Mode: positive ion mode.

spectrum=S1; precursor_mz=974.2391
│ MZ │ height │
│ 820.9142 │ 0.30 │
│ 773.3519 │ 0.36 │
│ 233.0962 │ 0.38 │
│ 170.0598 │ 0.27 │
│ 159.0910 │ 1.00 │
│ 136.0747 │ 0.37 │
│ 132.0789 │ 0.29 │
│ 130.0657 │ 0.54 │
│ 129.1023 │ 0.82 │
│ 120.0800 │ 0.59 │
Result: By mass alone: 130.0657 C9H8N+. No formula scored well. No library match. Retention 6.0 min.

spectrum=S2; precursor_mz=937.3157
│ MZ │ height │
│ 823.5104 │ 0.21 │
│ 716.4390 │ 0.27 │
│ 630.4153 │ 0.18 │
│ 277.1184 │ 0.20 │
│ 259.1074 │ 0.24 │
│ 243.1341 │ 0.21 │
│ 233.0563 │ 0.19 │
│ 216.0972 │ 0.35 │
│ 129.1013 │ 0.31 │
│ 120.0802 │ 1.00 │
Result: By mass alone: 120.0802 C8H10N+. No formula scored well. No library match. Retention 6.6 min.

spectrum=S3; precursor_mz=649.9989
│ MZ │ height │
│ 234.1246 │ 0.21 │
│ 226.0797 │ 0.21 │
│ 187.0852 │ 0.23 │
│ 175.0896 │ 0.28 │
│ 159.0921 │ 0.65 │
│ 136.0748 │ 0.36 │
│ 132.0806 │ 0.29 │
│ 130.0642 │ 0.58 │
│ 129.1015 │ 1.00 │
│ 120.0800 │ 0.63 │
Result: By mass alone: 132.0806 C9H10N+. No formula scored well. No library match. Retention 6.0 min.

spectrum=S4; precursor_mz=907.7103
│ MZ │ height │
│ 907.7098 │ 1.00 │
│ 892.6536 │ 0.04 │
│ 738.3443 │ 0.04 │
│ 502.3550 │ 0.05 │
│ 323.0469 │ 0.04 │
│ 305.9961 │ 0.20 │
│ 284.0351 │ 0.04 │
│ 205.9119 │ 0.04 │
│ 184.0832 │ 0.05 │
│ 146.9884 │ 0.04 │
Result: No formula scored well. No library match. Retention 12.6 min.

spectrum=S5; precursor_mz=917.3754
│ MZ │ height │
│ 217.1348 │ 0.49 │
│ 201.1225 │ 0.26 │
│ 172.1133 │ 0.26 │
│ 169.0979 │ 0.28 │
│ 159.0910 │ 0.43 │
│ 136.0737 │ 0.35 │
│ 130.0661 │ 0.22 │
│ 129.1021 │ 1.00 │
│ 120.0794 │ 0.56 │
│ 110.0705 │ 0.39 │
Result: No formula scored well. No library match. Retention 6.4 min.

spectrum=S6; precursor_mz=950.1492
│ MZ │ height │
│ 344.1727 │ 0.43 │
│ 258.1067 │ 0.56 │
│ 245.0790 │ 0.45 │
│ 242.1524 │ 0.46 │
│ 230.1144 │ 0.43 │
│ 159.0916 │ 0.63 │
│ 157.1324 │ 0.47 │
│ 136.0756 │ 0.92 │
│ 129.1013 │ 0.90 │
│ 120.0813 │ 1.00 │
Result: By mass alone: 120.0813 C8H10N+. No formula scored well. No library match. Retention 7.4 min.

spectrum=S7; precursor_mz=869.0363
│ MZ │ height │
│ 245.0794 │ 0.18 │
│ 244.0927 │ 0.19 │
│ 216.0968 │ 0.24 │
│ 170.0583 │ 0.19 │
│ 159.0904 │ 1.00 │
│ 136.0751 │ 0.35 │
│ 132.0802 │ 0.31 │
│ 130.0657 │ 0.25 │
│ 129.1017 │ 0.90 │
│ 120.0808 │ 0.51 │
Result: By mass alone: 132.0802 C9H10N+, 130.0657 C9H8N+, 120.0808 C8H10N+. No formula scored well. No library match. Retention 6.1 min.

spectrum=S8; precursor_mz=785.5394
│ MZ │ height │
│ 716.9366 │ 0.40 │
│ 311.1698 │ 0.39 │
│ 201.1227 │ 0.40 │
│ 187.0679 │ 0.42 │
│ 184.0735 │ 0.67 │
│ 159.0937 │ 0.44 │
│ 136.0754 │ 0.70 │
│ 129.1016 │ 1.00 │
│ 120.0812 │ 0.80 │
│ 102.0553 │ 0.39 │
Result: By mass alone: 120.0812 C8H10N+, 102.0553 C4H8NO2+. No formula scored well. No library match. Retention 8.0 min.

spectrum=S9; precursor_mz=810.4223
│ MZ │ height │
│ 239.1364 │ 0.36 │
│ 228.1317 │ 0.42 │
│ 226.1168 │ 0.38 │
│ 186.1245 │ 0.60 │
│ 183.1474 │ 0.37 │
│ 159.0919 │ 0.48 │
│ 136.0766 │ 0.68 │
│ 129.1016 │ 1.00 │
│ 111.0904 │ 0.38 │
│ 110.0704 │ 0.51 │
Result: By mass alone: 136.0766 C8H10NO+. No formula scored well. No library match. Retention 7.3 min.

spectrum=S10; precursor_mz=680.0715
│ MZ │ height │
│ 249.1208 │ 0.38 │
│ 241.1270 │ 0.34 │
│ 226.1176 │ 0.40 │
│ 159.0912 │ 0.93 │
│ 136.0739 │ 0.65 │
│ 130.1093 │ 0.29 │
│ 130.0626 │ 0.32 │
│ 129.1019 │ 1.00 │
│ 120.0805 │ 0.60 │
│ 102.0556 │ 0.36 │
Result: By mass alone: 120.0805 C8H10N+, 102.0556 C4H8NO2+. No formula scored well. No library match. Retention 6.1 min.

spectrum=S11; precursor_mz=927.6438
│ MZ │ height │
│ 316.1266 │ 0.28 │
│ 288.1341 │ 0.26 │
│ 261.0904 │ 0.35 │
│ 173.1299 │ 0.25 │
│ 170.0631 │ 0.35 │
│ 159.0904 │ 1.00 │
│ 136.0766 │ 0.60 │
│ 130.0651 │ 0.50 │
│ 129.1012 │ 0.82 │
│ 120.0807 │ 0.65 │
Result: By mass alone: 130.0651 C9H8N+, 120.0807 C8H10N+. No formula scored well. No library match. Retention 6.0 min.

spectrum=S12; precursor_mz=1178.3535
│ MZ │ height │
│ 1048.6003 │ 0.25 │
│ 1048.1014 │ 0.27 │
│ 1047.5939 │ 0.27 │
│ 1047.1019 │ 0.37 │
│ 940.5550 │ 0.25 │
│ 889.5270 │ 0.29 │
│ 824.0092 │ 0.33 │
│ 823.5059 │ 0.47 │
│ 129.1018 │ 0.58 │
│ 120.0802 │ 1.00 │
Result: By mass alone: 120.0802 C8H10N+. No formula scored well. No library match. Retention 6.6 min.

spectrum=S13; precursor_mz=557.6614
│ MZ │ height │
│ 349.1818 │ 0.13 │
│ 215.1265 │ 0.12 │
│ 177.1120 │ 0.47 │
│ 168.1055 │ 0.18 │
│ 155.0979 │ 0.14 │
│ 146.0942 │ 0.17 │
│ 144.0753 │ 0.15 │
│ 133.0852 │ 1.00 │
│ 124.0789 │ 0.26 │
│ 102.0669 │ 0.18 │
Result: By mass alone: 144.0753 C5H10N3O2+. No formula scored well. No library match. Retention 5.5 min.

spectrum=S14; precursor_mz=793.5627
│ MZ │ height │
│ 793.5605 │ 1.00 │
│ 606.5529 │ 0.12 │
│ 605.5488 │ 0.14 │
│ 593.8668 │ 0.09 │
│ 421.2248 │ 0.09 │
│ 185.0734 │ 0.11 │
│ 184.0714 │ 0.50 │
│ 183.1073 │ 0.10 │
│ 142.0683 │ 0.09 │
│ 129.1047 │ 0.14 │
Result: No formula scored well. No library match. Retention 10.8 min.

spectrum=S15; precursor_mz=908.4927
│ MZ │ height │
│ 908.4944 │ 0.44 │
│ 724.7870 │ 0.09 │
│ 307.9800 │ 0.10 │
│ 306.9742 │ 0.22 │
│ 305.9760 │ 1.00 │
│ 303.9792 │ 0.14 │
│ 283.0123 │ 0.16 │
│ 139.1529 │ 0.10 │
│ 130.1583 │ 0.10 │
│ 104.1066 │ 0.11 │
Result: By mass alone: 130.1583 C8H20N+, 104.1066 C5H14NO+. No formula scored well. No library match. Retention 13.0 min.

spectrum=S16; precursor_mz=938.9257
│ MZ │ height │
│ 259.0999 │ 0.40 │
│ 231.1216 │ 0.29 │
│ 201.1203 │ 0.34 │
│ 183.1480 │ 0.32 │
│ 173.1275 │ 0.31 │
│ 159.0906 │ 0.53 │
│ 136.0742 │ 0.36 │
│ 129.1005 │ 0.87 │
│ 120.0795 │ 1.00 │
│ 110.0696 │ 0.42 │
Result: No formula scored well. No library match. Retention 7.3 min.

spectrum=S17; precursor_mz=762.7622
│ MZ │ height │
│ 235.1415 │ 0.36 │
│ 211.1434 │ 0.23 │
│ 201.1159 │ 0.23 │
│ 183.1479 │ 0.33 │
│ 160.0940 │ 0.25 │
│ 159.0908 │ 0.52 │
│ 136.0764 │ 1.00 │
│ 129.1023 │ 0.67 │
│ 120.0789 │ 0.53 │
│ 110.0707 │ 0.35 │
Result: By mass alone: 136.0764 C8H10NO+. No formula scored well. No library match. Retention 7.3 min.

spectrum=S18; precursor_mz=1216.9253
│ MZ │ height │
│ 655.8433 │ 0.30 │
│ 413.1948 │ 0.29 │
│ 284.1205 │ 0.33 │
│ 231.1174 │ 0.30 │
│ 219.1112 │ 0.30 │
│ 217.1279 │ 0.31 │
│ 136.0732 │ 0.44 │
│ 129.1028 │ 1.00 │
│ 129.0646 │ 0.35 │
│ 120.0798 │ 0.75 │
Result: By mass alone: 129.1028 C6H13N2O+. No formula scored well. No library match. Retention 6.7 min.

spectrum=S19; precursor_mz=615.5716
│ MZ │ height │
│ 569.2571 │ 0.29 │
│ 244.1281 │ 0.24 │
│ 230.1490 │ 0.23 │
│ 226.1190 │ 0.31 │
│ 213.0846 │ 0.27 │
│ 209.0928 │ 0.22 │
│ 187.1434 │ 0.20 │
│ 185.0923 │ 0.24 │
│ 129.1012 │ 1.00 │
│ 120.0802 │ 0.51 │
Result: By mass alone: 120.0802 C8H10N+. No formula scored well. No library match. Retention 3.8 min.

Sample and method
Organism: Homo sapiens
Acquired on: maXis
Study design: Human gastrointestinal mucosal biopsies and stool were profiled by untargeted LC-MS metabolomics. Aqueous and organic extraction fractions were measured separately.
Method: aqueous extract, maXis
Material: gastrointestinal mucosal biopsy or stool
Dataset: Human dataset
Tags: Human, Gastrointestinal tract
Accession: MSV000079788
